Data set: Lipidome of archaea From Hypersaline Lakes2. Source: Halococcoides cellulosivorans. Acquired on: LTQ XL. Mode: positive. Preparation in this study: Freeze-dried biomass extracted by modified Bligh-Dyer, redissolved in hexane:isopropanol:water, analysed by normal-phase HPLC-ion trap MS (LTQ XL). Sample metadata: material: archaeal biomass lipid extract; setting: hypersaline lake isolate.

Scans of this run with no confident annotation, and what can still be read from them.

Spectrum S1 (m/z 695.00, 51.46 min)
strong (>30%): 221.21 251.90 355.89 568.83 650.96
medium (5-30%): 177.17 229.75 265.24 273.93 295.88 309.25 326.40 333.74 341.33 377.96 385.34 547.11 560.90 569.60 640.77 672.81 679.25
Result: Reads as inorganic or metal-containing ion.

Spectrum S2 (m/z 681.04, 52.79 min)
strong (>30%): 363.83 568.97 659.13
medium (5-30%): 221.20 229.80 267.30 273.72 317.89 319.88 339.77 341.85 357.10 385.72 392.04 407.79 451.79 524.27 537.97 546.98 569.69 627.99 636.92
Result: Reads as inorganic or metal-containing ion.

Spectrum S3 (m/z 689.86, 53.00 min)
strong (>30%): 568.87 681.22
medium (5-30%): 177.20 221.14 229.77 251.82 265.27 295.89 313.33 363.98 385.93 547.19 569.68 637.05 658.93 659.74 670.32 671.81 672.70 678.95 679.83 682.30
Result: Reads as inorganic or metal-containing ion.
